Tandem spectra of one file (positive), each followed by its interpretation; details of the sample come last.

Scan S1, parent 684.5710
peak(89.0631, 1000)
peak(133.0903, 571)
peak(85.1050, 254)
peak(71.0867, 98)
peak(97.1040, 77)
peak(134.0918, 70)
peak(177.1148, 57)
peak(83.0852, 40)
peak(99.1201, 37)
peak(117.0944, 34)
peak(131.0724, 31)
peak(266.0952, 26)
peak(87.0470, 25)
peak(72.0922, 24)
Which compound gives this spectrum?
Ion formula probably C36H78NO10+. A better scan would help confirm this. Some main peaks are unassigned, so the spectrum may be mixed. tR 13.5 min.

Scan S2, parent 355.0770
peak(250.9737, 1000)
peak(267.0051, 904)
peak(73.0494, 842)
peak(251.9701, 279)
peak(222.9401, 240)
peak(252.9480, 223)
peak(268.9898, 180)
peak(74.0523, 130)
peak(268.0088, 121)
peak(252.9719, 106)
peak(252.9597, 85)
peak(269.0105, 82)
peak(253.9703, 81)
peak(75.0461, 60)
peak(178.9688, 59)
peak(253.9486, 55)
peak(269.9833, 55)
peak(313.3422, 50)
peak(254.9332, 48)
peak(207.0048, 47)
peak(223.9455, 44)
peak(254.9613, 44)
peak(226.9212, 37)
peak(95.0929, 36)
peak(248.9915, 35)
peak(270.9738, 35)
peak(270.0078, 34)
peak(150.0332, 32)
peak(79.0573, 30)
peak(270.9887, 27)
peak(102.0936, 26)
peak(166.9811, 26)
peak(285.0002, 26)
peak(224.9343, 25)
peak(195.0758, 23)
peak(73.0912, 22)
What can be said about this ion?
Likely inorganic or metal-containing ion. Estimated probability 0.80. tR 13.2 min.

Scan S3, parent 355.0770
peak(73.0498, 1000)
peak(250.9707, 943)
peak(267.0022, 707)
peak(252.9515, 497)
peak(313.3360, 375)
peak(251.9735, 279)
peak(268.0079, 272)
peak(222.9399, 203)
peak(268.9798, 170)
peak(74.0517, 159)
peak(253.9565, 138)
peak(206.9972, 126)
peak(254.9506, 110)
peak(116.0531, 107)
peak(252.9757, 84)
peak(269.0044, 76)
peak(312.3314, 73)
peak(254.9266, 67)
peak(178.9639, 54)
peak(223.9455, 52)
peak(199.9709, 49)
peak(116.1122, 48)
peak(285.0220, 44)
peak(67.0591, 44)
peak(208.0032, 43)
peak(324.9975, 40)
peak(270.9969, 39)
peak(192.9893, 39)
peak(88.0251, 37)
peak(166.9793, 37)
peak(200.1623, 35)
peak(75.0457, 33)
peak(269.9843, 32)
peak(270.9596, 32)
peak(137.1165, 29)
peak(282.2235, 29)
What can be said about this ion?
Likely inorganic or metal-containing ion. Estimated probability 0.80. tR 13.2 min.

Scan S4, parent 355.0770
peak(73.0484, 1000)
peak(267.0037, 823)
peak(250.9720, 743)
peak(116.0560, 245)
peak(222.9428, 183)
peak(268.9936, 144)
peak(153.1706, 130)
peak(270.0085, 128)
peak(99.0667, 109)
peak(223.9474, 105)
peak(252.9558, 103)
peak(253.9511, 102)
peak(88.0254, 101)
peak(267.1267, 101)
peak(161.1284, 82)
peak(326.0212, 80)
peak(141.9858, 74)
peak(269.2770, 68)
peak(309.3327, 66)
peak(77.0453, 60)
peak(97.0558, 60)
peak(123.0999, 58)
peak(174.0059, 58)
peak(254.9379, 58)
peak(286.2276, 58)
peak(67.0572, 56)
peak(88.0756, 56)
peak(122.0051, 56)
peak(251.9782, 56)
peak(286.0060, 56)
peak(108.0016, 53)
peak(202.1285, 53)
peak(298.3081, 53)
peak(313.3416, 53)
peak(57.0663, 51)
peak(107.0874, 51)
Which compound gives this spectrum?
Likely inorganic or metal-containing ion. A better scan would help confirm this. Estimated probability 0.78. tR 13.4 min.

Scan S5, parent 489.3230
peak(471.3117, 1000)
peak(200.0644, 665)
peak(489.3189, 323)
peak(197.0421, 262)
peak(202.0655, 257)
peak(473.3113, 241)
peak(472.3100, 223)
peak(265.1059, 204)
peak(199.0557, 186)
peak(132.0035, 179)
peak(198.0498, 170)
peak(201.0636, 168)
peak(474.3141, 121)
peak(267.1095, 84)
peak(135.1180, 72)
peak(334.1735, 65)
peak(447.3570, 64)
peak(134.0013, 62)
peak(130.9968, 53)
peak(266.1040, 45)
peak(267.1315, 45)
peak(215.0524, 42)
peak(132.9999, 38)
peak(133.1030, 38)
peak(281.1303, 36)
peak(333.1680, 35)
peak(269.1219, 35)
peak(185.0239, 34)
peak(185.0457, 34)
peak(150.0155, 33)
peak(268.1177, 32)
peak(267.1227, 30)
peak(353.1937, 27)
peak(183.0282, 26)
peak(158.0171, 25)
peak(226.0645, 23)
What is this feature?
Neutral losses: H2O to 471.3117. By mass alone: 135.1180 C10H15+. No formula scored well. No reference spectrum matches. tR 14.8 min.

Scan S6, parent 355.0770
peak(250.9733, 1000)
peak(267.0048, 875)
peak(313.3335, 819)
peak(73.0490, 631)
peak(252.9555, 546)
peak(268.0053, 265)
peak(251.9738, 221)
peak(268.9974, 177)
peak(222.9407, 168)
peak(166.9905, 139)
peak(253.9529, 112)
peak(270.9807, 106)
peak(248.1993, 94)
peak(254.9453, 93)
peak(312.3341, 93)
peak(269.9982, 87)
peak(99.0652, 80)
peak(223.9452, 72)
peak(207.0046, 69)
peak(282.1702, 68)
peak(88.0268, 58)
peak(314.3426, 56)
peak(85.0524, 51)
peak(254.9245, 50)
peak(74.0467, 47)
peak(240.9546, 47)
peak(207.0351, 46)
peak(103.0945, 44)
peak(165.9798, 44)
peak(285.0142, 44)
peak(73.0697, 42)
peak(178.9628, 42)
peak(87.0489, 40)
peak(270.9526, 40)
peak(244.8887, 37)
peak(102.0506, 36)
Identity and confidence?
Likely inorganic or metal-containing ion. A better scan would help confirm this. Estimated probability 0.78. tR 13.3 min.

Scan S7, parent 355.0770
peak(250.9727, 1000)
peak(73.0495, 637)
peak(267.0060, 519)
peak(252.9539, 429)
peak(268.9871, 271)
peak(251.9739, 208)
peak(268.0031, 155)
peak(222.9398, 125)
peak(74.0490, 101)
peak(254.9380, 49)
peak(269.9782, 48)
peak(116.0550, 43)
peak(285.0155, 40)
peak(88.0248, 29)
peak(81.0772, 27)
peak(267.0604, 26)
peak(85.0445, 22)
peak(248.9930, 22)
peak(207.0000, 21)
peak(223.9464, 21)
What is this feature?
Likely inorganic or metal-containing ion. Estimated probability 0.80. tR 13.2 min.

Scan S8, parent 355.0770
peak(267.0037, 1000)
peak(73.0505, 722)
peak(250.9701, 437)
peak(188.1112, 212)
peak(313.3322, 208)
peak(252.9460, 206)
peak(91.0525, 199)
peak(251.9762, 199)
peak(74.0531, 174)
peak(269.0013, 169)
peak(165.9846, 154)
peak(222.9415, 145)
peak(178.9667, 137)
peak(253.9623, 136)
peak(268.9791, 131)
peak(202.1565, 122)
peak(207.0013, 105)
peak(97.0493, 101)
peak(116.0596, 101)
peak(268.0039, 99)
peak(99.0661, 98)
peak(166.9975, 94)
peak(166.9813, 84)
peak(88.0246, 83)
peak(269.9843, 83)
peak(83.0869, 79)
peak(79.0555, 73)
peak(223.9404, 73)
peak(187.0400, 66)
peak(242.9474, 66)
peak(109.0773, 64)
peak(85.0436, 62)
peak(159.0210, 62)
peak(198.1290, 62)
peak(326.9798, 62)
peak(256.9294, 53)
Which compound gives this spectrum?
Likely inorganic or metal-containing ion. A better scan would help confirm this. Estimated probability 0.78. tR 13.3 min.

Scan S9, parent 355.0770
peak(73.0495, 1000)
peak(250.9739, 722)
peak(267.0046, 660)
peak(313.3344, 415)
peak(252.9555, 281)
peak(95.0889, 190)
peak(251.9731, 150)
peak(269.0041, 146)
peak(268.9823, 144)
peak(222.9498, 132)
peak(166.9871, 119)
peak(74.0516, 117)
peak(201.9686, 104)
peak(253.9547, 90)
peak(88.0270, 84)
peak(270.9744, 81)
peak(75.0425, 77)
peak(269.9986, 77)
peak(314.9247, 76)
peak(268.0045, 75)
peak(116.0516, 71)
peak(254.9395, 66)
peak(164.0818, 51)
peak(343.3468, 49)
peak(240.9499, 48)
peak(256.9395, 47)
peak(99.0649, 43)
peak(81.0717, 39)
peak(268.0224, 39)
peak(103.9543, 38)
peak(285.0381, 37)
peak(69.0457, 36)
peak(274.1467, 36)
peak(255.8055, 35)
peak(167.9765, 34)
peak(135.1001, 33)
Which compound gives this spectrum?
Likely inorganic or metal-containing ion. A better scan would help confirm this. Estimated probability 0.78. tR 13.3 min.

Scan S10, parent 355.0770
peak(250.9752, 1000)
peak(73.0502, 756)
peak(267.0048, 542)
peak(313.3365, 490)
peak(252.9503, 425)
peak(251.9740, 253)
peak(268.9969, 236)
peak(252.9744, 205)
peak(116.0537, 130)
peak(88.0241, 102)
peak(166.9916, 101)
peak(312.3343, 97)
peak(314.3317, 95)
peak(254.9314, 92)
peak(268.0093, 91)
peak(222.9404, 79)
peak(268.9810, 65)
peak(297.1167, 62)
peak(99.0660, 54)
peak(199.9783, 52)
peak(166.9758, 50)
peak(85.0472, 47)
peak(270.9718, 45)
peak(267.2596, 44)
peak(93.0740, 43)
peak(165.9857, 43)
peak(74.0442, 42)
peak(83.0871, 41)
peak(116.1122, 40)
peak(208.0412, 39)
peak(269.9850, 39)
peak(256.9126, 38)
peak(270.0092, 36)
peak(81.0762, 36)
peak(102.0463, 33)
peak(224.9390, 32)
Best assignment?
Likely inorganic or metal-containing ion. A better scan would help confirm this. Estimated probability 0.78. tR 13.3 min.

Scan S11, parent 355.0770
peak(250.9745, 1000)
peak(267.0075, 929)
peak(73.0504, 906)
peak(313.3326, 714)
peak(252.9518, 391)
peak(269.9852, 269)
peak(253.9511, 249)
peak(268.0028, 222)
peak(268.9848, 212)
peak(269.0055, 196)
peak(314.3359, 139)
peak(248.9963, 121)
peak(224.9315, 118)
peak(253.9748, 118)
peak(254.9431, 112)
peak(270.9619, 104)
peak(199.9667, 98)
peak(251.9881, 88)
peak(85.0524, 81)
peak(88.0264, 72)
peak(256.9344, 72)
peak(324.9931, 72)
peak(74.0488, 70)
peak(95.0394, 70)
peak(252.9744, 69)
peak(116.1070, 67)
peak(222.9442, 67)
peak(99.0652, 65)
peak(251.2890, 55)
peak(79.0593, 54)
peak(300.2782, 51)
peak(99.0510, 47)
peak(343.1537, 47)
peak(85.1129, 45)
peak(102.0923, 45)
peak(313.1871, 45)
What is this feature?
Likely inorganic or metal-containing ion. A better scan would help confirm this. Estimated probability 0.78. tR 13.3 min.

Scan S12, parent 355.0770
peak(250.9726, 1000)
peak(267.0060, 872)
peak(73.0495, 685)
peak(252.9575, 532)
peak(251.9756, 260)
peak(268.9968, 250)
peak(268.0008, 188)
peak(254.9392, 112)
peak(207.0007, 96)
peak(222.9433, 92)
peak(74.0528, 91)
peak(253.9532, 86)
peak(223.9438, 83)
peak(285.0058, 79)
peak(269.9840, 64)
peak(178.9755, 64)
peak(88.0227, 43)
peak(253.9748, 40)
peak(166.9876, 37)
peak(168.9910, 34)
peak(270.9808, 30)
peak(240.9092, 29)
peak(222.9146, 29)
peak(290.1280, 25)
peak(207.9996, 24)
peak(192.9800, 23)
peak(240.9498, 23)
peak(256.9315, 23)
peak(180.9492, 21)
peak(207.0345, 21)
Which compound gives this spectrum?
Likely inorganic or metal-containing ion. Estimated probability 0.80. tR 13.2 min.

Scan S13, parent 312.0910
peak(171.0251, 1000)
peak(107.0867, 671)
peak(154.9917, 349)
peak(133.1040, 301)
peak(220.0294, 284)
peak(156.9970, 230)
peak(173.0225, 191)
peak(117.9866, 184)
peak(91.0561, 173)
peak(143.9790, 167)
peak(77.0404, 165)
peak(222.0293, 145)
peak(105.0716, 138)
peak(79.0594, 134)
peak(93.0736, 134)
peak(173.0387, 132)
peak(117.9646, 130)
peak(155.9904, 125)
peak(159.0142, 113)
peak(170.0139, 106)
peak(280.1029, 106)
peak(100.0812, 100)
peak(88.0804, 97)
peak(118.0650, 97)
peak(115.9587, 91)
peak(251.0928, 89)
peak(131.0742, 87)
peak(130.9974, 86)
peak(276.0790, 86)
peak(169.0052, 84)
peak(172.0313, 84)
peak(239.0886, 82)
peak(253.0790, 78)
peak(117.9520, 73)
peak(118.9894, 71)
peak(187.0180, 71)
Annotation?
By mass alone: 107.0867 C8H11+. No formula scored well. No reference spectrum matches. tR 14.1 min.

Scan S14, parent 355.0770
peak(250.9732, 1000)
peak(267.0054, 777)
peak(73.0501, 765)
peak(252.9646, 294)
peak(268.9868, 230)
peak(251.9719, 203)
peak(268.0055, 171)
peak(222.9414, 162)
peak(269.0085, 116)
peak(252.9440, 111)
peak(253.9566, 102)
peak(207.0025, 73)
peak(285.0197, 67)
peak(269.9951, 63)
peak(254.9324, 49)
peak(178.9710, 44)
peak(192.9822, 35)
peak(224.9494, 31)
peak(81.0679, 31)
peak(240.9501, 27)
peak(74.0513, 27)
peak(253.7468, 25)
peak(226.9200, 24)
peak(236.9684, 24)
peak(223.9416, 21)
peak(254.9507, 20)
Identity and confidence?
Likely inorganic or metal-containing ion. Estimated probability 0.80. tR 13.2 min.

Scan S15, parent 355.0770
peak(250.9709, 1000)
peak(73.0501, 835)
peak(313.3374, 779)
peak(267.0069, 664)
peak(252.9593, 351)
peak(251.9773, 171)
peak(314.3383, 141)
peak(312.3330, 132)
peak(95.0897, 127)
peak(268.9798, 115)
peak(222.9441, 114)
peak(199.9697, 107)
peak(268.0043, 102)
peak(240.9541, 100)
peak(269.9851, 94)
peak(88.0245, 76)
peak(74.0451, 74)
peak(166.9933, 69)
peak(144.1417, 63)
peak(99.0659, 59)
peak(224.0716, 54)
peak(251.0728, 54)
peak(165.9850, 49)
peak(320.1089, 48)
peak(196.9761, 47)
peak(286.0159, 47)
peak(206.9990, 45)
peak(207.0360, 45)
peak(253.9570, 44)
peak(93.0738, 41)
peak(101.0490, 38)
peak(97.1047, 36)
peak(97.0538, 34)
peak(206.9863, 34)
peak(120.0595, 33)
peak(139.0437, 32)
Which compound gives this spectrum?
Likely inorganic or metal-containing ion. Estimated probability 0.80. tR 13.3 min.

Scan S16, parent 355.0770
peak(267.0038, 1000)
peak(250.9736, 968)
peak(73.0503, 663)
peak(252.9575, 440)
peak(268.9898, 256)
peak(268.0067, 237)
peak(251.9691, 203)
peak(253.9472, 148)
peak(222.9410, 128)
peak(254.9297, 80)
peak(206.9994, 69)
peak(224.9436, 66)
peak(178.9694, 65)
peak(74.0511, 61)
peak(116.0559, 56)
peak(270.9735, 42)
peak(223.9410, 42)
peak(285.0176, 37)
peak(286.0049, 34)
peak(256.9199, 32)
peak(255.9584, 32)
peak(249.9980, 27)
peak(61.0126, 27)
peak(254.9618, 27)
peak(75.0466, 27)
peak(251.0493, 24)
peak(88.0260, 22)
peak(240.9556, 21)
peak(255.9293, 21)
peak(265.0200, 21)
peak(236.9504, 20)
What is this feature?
Likely inorganic or metal-containing ion. Estimated probability 0.80. tR 13.2 min.

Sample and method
Source: Bacillus velezensis
Instrument: Xevo G2 Q-Tof
Preparation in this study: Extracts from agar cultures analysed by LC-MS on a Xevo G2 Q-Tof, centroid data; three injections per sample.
Treatment: monoculture (no co-culture partner)
Medium: LB
Dataset: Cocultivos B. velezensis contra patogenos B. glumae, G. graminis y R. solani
